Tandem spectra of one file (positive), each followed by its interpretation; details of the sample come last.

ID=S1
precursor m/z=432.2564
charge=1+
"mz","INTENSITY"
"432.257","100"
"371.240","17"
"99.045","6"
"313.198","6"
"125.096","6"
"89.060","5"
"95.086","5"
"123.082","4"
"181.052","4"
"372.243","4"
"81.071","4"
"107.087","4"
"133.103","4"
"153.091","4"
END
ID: Small ions: 125.096 C8H13O+, 99.045 C5H7O2+, 95.086 C7H11+, 89.060 C4H9O2+, 81.071 C6H9+. Commonly read as 89.060 (polyethylene glycol unit), though other structures fit. Formula: undetermined. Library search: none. It comes off at 204 s.

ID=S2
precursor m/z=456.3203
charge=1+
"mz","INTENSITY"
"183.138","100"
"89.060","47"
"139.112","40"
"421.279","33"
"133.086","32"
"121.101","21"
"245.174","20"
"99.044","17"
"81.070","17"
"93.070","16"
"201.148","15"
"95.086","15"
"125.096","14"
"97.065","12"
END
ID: Small ions: 133.086 C6H13O3+, 125.096 C8H13O+, 121.101 C9H13+, 99.044 C5H7O2+, 97.065 C6H9O+, 95.086 C7H11+, 93.070 C7H9+, 89.060 C4H9O2+, 81.070 C6H9+. Commonly read as 133.086 (polyethylene glycol unit), 89.060 (polyethylene glycol unit), though other structures fit. Formula: undetermined. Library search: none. It comes off at 212 s.

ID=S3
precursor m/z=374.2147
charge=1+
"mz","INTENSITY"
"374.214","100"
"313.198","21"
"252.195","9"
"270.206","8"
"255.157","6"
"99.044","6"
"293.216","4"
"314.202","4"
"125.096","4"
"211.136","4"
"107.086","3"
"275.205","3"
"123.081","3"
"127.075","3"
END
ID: Small ions: 127.075 C7H11O2+, 125.096 C8H13O+, 123.081 C8H11O+, 107.086 C8H11+, 99.044 C5H7O2+. Formula: undetermined. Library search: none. It comes off at 182 s.

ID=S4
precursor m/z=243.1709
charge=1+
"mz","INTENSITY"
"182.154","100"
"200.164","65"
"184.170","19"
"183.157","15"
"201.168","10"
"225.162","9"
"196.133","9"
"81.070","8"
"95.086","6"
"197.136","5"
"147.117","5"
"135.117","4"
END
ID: Candidate ion formulas, none certain: C12H23N2O3+ (score 0.82, explains 74%). Top candidate: [M+H]+ of C12H22N2O3. Under C12H23N2O3+: fragments: 200.164 C11H22NO2+, 196.133 C11H18NO2+, 184.170 C11H22NO+, 182.154 C11H20NO+, 147.117 C11H15+, 135.117 C10H15+, 95.086 C7H11+, 81.070 C6H9+. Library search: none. It comes off at 181 s.

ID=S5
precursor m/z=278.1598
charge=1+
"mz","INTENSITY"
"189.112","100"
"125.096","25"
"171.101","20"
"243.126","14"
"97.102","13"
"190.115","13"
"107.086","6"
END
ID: C12H24NO6+; most likely C12H20O6 as [M+NH4]+. No structure assigned. (p = 0.76). It comes off at 205 s.
Fragment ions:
  189.112: C9H17O4+ (C3H7NO2 lost)
  171.101: C9H15O3+
  125.096: C8H13O+
  107.086: C8H11+
  97.102: C7H13+

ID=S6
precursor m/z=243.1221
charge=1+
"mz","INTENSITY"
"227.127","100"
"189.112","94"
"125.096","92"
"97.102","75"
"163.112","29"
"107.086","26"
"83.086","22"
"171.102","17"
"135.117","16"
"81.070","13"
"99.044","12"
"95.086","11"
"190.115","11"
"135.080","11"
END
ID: Composition C12H19O5+; not identified further. (p = 0.97). It comes off at 204 s.
Fragment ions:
  189.112: C9H17O4+ (C3H2O lost)
  171.102: C9H15O3+ (C3H4O2 lost)
  163.112: C11H15O+ (CH4O4 lost)
  135.117: C10H15+
  135.080: C9H11O+
  125.096: C8H13O+
  107.086: C8H11+
  99.044: C5H7O2+
  97.102: C7H13+
  95.086: C7H11+
  83.086: C6H11+
  81.070: C6H9+

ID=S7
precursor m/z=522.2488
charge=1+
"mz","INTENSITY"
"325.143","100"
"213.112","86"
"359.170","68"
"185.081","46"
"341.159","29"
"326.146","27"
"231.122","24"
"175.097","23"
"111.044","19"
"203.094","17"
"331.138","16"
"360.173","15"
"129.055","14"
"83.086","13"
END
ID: Small ions: 129.055 C6H9O3+, 111.044 C6H7O2+, 83.086 C6H11+. Formula: undetermined. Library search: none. It comes off at 223 s.

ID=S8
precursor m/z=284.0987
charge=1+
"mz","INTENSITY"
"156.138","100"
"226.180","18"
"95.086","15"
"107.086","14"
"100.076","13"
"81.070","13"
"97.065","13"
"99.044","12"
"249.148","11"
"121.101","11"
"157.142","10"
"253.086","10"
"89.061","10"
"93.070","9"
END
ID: Small ions: 121.101 C9H13+, 81.070 C6H9+. Formula: undetermined. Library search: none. It comes off at 211 s.

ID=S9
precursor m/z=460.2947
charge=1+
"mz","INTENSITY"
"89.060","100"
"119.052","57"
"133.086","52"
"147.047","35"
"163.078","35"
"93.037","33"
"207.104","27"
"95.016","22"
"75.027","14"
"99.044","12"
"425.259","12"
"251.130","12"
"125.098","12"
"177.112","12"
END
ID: Neutral losses: H2O + NH3 to 425.259. Small ions: 133.086 C6H13O3+, 99.044 C5H7O2+, 89.060 C4H9O2+. Commonly read as 133.086 (polyethylene glycol unit), 89.060 (polyethylene glycol unit), though other structures fit. Formula: undetermined. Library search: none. It comes off at 185 s.

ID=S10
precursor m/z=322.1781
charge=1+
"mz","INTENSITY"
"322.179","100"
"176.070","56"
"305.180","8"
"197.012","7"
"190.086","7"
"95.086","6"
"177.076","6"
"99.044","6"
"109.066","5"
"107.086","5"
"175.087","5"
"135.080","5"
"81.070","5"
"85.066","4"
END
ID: Small ions: 135.080 C9H11O+, 107.086 C8H11+, 99.044 C5H7O2+, 95.086 C7H11+, 81.070 C6H9+. Formula: undetermined. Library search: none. It comes off at 222 s.

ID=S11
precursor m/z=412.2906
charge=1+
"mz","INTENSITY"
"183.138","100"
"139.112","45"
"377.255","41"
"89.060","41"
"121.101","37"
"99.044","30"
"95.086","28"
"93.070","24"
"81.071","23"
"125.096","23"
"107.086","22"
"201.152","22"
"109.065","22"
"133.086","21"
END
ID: Best ion formula, uncertain: C19H42NO8+. (p = 0.77). It comes off at 209 s.
Fragment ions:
  377.255: C19H37O7+ (H2O + NH3 lost)
  201.152: C14H19N+•
  183.138: C11H19O2+
  139.112: C9H15O+
  133.086: C6H13O3+
  125.096: C8H13O+
  121.101: C9H13+
  109.065: C7H9O+
  107.086: C8H11+
  99.044: C5H7O2+
  95.086: C7H11+
  93.070: C7H9+
  89.060: C4H9O2+

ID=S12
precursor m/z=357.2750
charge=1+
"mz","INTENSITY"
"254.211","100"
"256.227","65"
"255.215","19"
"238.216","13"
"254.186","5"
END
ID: Candidate ion formulas, none certain: C19H37N2O4+ (score 0.40, explains 73%). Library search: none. It comes off at 182 s.

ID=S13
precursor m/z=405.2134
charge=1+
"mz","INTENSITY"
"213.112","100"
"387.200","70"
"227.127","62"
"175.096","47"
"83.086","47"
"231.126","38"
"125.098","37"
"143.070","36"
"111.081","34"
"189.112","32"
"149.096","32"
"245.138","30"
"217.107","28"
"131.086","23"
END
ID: Best ion formula, uncertain: C19H33O9+. It comes off at 214 s.
Fragment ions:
  245.138: C12H21O5+
  227.127: C12H19O4+
  217.107: C10H17O5+
  213.112: C11H17O4+
  189.112: C9H17O4+
  175.096: C8H15O4+
  149.096: C10H13O+
  143.070: C7H11O3+
  131.086: C10H11+
  111.081: C7H11O+
  83.086: C6H11+

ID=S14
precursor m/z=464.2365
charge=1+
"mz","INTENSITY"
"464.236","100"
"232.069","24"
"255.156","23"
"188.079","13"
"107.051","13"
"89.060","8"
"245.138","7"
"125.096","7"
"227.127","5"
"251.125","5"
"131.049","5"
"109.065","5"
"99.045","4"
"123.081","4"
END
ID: Small ions: 125.096 C8H13O+, 123.081 C8H11O+, 109.065 C7H9O+, 99.045 C5H7O2+, 89.060 C4H9O2+. Commonly read as 89.060 (polyethylene glycol unit), though other structures fit. Formula: undetermined. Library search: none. It comes off at 200 s.

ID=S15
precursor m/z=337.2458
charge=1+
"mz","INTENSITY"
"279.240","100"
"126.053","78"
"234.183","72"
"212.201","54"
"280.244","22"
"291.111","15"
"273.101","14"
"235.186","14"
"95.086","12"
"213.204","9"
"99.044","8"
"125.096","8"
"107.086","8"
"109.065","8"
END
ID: Small ions: 125.096 C8H13O+, 109.065 C7H9O+, 107.086 C8H11+, 99.044 C5H7O2+, 95.086 C7H11+. Formula: undetermined. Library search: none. It comes off at 220 s.

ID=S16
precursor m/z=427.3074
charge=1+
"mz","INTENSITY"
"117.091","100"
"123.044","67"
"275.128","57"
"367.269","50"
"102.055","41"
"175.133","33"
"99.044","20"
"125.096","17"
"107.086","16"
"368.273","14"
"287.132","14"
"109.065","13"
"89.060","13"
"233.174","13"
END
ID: Small ions: 125.096 C8H13O+, 123.044 C7H7O2+, 117.091 C6H13O2+, 109.065 C7H9O+, 107.086 C8H11+, 102.055 C4H8NO2+, 99.044 C5H7O2+, 89.060 C4H9O2+. Formula: undetermined. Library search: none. It comes off at 202 s.

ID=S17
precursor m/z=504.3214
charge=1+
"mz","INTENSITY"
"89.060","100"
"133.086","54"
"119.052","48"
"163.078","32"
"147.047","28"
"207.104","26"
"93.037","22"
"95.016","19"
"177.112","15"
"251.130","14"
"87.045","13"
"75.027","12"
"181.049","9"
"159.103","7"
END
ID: Small ions: 133.086 C6H13O3+, 89.060 C4H9O2+, 87.045 C4H7O2+. Commonly read as 133.086 (polyethylene glycol unit), 89.060 (polyethylene glycol unit), though other structures fit. Formula: undetermined. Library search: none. It comes off at 189 s.

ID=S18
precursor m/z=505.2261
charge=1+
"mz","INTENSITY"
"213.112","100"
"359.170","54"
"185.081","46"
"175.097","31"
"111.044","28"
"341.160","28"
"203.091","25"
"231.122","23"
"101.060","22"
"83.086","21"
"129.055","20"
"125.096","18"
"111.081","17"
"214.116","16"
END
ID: Best ion formula, uncertain: C23H37O12+. It comes off at 224 s.
Fragment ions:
  359.170: C17H27O8+
  341.160: C17H25O7+
  213.112: C11H17O4+
  203.091: C9H15O5+
  185.081: C9H13O4+
  175.097: C8H15O4+
  129.055: C6H9O3+
  125.096: C8H13O+
  111.081: C7H11O+
  111.044: C6H7O2+
  101.060: C5H9O2+
  83.086: C6H11+

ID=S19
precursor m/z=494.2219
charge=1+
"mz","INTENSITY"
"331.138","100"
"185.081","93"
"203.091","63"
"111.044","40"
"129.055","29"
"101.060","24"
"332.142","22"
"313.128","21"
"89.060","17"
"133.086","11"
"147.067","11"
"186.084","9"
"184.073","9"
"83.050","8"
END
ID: Tentatively O=C(O)CCCCC(=O)OCC(COC(=O)CCCCC(=O)O)OC(=O)CCCCC(=O)O (C21H32O12, [M+NH4]+). (p = 0.68). It comes off at 199 s.
Ranked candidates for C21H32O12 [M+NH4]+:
  O=C(O)CCCCC(=O)OCC(COC(=O)CCCCC(=O)O)OC(=O)CCCCC(=O)O, p=68%
  something else, p=32%
Fragment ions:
  331.138: C15H23O8+
  313.128: C15H21O7+
  203.091: C9H15O5+
  185.081: C9H13O4+
  133.086: C6H13O3+
  129.055: C6H9O3+
  111.044: C6H7O2+
  101.060: C5H9O2+
  89.060: C4H9O2+
  83.050: C5H7O+

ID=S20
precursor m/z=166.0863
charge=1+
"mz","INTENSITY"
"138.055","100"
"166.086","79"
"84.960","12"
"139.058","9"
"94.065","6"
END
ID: Tentatively benzocaine, CCOC(=O)c1ccc(N)cc1 (C9H11NO2, [M+H]+). (p = 0.65). It comes off at 191 s.
Ranked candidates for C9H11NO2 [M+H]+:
  benzocaine, CCOC(=O)c1ccc(N)cc1, p=65%
  Ethyl 3-aminobenzoate, CCOC(=O)c1cccc(N)c1, p=10%
  something else, p=25%
Fragment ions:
  166.086: precursor
  138.055: C7H8NO2+ (C2H4 lost)
  94.065: C6H8N+ (C3H4O2 lost)

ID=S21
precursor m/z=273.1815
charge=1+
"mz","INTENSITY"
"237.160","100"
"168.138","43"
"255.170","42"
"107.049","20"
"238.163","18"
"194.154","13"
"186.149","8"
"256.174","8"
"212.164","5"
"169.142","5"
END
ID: Best ion formula, uncertain: C13H25N2O4+. (p = 0.62). It comes off at 178 s.
Fragment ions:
  255.170: C13H23N2O3+ (H2O lost)
  237.160: C13H21N2O2+ (2 H2O lost)
  212.164: C12H22NO2+ (CH3NO2 lost)
  194.154: C12H20NO+ (CH5NO3 lost)
  186.149: C10H20NO2+ (C3H5NO2 lost)
  168.138: C10H18NO+
  107.049: C7H7O+

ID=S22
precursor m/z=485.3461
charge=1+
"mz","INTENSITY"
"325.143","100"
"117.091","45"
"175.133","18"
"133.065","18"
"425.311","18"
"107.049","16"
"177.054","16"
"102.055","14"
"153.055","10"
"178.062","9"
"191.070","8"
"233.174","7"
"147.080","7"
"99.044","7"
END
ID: Small ions: 153.055 C8H9O3+, 117.091 C6H13O2+, 107.049 C7H7O+, 102.055 C4H8NO2+, 99.044 C5H7O2+. Formula: undetermined. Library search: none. It comes off at 221 s.

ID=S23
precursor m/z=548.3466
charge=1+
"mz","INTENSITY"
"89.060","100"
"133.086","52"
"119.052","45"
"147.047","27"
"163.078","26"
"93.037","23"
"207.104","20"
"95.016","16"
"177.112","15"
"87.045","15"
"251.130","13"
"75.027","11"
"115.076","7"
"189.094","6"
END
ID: Small ions: 133.086 C6H13O3+, 115.076 C6H11O2+, 89.060 C4H9O2+, 87.045 C4H7O2+. Commonly read as 133.086 (polyethylene glycol unit), 89.060 (polyethylene glycol unit), though other structures fit. Formula: undetermined. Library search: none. It comes off at 192 s.

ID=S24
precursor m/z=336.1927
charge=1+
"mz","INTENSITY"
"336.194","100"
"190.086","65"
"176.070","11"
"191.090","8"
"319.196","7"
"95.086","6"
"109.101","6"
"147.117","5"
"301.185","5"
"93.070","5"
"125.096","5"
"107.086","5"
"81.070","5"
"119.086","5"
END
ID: Small ions: 147.117 C11H15+, 125.096 C8H13O+, 119.086 C9H11+, 109.101 C8H13+, 107.086 C8H11+, 95.086 C7H11+, 93.070 C7H9+, 81.070 C6H9+. Formula: undetermined. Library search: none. It comes off at 231 s.

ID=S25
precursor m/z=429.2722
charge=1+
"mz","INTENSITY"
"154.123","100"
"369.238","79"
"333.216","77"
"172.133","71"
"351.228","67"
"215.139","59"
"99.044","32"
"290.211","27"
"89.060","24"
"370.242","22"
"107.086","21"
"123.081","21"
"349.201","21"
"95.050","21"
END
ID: The ion at 215.139 would be the monomer if this is a proton-bound dimer. Small ions: 123.081 C8H11O+, 107.086 C8H11+, 99.044 C5H7O2+, 95.050 C6H7O+, 89.060 C4H9O2+. Commonly read as 89.060 (polyethylene glycol unit), though other structures fit. Formula: undetermined. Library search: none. It comes off at 192 s.

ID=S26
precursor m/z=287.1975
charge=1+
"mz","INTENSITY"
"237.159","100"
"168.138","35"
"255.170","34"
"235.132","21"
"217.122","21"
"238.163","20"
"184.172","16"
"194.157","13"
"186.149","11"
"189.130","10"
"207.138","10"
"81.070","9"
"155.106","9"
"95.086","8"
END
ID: Small ions: 95.086 C7H11+, 81.070 C6H9+. Formula: undetermined. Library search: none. It comes off at 202 s.

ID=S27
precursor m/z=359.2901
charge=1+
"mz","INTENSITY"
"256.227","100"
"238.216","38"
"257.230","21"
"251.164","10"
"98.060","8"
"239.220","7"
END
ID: Small ions: 98.060 C5H8NO+. Candidate ion formulas, none certain: C19H39N2O4+ (score 0.43, explains 68%). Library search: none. It comes off at 216 s.

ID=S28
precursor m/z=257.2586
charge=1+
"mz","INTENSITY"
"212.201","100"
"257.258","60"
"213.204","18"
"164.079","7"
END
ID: [M+H]+ of C15H32N2O, probably N-[3-(dimethylamino)propyl]decanamide, CCCCCCCCCC(=O)NCCCN(C)C. Likely class: Fatty Acyls. (p = 0.78). It comes off at 227 s.
Ranked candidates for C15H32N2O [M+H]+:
  N-[3-(dimethylamino)propyl]decanamide, CCCCCCCCCC(=O)NCCCN(C)C, p=78%
  something else, p=22%
Fragment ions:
  257.258: precursor
  212.201: C13H26NO+ (C2H7N lost)

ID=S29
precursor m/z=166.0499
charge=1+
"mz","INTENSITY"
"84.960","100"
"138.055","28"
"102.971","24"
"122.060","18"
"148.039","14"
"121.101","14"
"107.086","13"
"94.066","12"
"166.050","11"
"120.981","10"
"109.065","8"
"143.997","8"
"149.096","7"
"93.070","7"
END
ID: Composition C8H8NO3+; not identified further. May be an in-source fragment. Some main peaks are unassigned, so the spectrum may be mixed. It comes off at 195 s.

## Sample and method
Species named by the depositors: Bike
Instrument: Q Exactive
Study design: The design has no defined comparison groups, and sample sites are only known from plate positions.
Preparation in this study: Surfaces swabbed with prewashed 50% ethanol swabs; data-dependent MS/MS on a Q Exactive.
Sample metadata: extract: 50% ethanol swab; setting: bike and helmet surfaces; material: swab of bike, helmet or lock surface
Title: Wide MS Course Human Habitat Group 1
